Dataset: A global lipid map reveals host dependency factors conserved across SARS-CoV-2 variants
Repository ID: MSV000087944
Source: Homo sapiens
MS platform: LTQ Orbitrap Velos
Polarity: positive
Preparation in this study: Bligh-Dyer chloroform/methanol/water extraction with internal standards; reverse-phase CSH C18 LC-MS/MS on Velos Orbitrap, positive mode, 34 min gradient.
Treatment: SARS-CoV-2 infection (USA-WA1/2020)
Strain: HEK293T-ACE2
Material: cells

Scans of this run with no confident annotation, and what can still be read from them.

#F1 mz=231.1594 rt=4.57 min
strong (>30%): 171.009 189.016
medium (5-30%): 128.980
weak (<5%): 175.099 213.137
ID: Ion formula probably C12H23O4+. Some main peaks are unassigned, so the spectrum may be mixed.

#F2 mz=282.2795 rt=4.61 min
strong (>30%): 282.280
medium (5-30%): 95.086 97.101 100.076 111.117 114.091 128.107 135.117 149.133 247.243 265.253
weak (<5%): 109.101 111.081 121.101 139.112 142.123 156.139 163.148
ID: Tentatively the lipid FA 18:1 amide (C18H35NO, [M+H]+). Estimated probability 0.61.
Peaks: m/z 95.086 C7H11+ (C11H25NO lost) | m/z 97.101 C7H13+ (C11H23NO lost) | m/z 100.076 C5H10NO+ (C13H26 lost) | m/z 109.101 C8H13+ (C10H23NO lost) | m/z 111.081 C7H11O+ (C11H25N lost) | m/z 111.117 C8H15+ (C10H21NO lost) | m/z 114.091 C6H12NO+ (C12H24 lost) | m/z 121.101 C9H13+ (C9H23NO lost) | m/z 128.107 C7H14NO+ (C11H22 lost) | m/z 135.117 C10H15+ (C8H21NO lost) | m/z 139.112 C9H15O+ (C9H21N lost) | m/z 142.123 C8H16NO+ (C10H20 lost) | m/z 149.133 C11H17+ (C7H19NO lost) | m/z 156.139 C9H18NO+ (C9H18 lost) | m/z 247.243 C18H31+ (H2O + NH3 lost) | m/z 265.253 C18H33O+ (NH3 lost) | m/z 282.280 precursor

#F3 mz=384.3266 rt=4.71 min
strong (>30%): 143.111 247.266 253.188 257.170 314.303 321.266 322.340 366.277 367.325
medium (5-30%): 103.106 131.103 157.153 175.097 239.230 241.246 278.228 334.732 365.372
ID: No annotation.
